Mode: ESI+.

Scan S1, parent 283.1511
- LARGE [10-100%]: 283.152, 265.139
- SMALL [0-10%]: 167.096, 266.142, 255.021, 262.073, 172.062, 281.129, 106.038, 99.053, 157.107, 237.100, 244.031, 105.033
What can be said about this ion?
Not annotated. RT = 137 s

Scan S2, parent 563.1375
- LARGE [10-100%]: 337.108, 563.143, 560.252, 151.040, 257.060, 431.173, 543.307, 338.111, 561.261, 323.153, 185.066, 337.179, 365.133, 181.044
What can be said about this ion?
Tentative composition C24H28NaO14+. This scan alone may not settle the call. RT = 156 s

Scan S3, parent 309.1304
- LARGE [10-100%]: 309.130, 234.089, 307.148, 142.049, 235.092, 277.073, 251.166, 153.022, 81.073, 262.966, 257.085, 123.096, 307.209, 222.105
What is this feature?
Tentative composition C14H22NaO6+. This scan alone may not settle the call. RT = 151 s

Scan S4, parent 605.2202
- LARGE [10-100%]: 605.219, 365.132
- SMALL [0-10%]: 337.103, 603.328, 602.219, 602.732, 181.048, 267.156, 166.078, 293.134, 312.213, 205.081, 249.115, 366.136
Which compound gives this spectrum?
Tentative composition C28H38NaO13+. This scan alone may not settle the call. RT = 155 s

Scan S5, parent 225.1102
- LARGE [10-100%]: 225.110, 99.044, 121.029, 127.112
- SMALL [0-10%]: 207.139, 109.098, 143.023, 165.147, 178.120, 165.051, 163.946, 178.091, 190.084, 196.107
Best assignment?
Tentative composition C10H18NaO4+. This scan alone may not settle the call. RT = 150 s

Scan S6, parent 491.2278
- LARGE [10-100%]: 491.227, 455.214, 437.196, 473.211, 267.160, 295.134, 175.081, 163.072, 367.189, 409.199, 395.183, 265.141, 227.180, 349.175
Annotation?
Tentative composition C26H35O9+. RT = 159 s

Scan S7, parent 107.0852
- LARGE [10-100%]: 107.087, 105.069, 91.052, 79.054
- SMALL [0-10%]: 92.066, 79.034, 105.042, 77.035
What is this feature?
Ion formula C8H11+; adduct and structure open. This scan alone may not settle the call. RT = 142 s

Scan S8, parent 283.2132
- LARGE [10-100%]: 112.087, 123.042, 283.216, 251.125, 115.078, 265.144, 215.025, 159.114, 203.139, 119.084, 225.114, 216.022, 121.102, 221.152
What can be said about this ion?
By mass alone: 121.102 C9H13+. RT = 162 s

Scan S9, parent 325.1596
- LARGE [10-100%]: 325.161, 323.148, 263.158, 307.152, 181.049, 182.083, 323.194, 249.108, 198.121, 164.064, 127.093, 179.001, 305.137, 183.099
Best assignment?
No confident match or formula. RT = 163 s

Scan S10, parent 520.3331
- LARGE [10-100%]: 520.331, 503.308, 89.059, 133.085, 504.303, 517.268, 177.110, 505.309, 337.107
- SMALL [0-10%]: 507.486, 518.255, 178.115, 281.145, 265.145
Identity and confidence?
Tentative composition C22H50NO12+. This scan alone may not settle the call. (p = 0.89). RT = 160 s.
Fragment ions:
  m/z 89.059 C4H9O2+
  m/z 133.085 C6H13O3+
  m/z 265.145 C15H21O4+
  m/z 503.308 C22H47O12+
  m/z 504.303 C21H46NO12+
  m/z 520.331 C22H50NO12+ (precursor)

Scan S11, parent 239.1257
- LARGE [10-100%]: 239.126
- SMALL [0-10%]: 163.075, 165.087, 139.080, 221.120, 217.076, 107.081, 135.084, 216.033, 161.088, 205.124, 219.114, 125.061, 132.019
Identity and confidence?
Tentative composition C11H20NaO4+. This scan alone may not settle the call. RT = 150 s

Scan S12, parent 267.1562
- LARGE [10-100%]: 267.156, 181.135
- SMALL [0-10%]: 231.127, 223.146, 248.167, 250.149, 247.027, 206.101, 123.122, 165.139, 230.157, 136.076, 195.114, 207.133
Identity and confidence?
Tentative composition C13H24NaO4+. This scan alone may not settle the call. RT = 148 s

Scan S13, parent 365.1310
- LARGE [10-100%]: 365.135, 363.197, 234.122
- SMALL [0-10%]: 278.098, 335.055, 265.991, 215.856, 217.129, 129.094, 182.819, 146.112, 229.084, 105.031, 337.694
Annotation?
No annotation. RT = 149 s

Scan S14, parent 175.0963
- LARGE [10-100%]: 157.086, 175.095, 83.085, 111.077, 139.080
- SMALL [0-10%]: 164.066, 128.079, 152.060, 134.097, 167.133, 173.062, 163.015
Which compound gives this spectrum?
Ion C8H15O4+, likely [M+H]+ of C8H14O4; structure open. This scan alone may not settle the call. (p = 0.86). RT = 149 s.
Possible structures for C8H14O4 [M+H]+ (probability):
  Suberic acid, O=C(O)CCCCCCC(=O)O, p=14%
  5-hydroxy-6-(hydroxymethyl)-3,4-dimethyloxan-2-one, CC1C(=O)OC(CO)C(O)C1C, p=3%
  other, p=83%
Fragment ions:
  m/z 83.085 C6H11+
  m/z 157.086 C8H13O3+
  m/z 175.095 C8H15O4+ (precursor)

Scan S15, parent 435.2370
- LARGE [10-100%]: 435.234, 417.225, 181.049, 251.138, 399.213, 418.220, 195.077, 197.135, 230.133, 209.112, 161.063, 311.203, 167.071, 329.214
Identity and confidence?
Precursor loses H2O to 417.225. By mass alone: 167.071 C9H11O3+. RT = 162 s

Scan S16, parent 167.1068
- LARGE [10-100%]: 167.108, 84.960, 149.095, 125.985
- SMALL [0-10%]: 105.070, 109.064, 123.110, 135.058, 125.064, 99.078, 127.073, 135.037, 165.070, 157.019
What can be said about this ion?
Ion C10H15O2+, likely [M+H]+ of C10H14O2; structure open. RT = 152 s

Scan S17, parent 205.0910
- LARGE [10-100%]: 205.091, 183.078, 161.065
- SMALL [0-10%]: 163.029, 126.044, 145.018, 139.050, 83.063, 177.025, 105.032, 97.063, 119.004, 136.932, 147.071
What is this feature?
Not annotated. RT = 138 s

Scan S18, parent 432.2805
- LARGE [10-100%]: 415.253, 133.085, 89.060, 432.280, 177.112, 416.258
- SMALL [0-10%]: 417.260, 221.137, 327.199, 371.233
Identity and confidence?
Likely Nonaethylene glycol, OCCOCCOCCOCCOCCOCCOCCOCCOCCO (C18H38O10, [M+NH4]+). Class: Organooxygen compounds. (p = 0.87). RT = 145 s.
Possible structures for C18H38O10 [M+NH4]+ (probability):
  Nonaethylene glycol, OCCOCCOCCOCCOCCOCCOCCOCCOCCO, p=87%
  other, p=13%
Fragment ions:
  m/z 89.060 C4H9O2+
  m/z 133.085 C6H13O3+
  m/z 177.112 C8H17O4+
  m/z 221.137 C10H21O5+
  m/z 415.253 C18H39O10+
  m/z 432.280 C18H42NO10+ (precursor)

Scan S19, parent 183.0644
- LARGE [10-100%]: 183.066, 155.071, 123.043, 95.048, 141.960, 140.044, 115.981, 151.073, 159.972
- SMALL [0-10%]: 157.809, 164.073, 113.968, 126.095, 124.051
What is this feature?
Likely Syringaldehyde, COc1cc(C=O)cc(OC)c1O (C9H10O4, [M+H]+). (p = 0.78). RT = 147 s.
Possible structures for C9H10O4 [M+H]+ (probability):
  Syringaldehyde, COc1cc(C=O)cc(OC)c1O, p=78%
  other, p=22%
Fragment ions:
  m/z 95.048 C6H7O+
  m/z 123.043 C7H7O2+
  m/z 155.071 C8H11O3+
  m/z 183.066 C9H11O4+ (precursor)

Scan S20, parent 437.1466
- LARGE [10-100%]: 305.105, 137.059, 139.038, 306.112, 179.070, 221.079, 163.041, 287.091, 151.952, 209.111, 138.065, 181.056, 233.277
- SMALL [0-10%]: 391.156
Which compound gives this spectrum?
Tentative composition C21H25O10+. This scan alone may not settle the call. RT = 140 s

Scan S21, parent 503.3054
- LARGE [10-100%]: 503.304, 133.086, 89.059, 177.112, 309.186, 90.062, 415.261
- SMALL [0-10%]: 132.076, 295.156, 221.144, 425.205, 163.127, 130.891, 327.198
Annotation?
Likely undecaethylene glycol, OCCOCCOCCOCCOCCOCCOCCOCCOCCOCCOCCO (C22H46O12, [M+H]+). Class: Organooxygen compounds. (p = 0.83). RT = 160 s.
Possible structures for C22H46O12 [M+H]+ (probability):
  undecaethylene glycol, OCCOCCOCCOCCOCCOCCOCCOCCOCCOCCOCCO, p=83%
  other, p=17%
Fragment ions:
  m/z 89.059 C4H9O2+
  m/z 133.086 C6H13O3+
  m/z 177.112 C8H17O4+
  m/z 503.304 C22H47O12+ (precursor)

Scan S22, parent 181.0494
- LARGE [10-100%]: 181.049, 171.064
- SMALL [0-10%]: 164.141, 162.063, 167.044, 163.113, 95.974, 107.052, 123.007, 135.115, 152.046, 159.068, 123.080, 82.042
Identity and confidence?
Ion C9H9O4+, likely [M+H]+ of C9H8O4; structure open. RT = 164 s

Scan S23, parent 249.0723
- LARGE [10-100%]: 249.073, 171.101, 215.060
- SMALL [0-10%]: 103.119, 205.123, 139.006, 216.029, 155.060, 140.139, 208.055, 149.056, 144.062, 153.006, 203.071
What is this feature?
Tentative composition C11H14NaO5+. This scan alone may not settle the call. RT = 150 s

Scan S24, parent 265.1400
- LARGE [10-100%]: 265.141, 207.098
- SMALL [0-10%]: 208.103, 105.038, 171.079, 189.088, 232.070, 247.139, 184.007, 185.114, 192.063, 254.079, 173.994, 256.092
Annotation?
Tentative composition C13H22NaO4+. This scan alone may not settle the call. (p = 0.81). RT = 150 s.
Fragment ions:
  m/z 185.114 C8H18NaO3+
  m/z 189.088 C10H14NaO2+
  m/z 207.098 C10H16NaO3+
  m/z 265.141 C13H22NaO4+ (precursor)

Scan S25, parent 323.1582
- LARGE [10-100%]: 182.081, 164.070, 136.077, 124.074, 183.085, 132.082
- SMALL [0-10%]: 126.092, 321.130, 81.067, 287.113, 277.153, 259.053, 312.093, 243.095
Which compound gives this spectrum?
Tentative composition C16H23N2O5+. This scan alone may not settle the call. (p = 0.88). RT = 158 s.
Fragment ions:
  m/z 126.092 C7H12NO+
  m/z 164.070 C9H10NO2+
  m/z 182.081 C9H12NO3+
  m/z 277.153 C15H21N2O3+

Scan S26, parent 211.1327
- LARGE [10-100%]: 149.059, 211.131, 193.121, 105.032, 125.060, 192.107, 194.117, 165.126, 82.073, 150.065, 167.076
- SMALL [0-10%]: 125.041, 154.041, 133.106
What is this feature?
Precursor loses H2O to 193.121, CH2O2 to 165.126. By mass alone: 125.060 C7H9O2+. RT = 161 s

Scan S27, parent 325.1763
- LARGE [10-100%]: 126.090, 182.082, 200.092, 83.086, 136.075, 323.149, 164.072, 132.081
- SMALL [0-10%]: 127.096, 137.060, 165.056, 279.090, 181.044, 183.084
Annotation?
Ion C16H25N2O5+, likely [M+H]+ of C16H24N2O5; structure open. This scan alone may not settle the call. (p = 0.79). RT = 160 s.
Fragment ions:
  m/z 83.086 C6H11+
  m/z 126.090 C7H12NO+
  m/z 132.081 C9H10N+
  m/z 136.075 C8H10NO+
  m/z 137.060 C8H9O2+
  m/z 182.082 C9H12NO3+
  m/z 200.092 C9H14NO4+

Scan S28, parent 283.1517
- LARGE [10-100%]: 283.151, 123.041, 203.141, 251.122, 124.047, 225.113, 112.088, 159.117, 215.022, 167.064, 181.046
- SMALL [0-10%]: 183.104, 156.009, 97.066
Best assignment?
By mass alone: 159.117 C12H15+. RT = 162 s

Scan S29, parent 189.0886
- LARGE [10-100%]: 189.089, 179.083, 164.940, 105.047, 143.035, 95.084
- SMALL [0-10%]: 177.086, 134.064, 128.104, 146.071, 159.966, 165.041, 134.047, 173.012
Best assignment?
Ion formula C10H14NaO2+; adduct and structure open. This ion alone may not settle the call. RT = 151 s

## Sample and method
Organism: Homo sapiens
Instrument: maXis
Material: feces
Study: Danone fermentation study
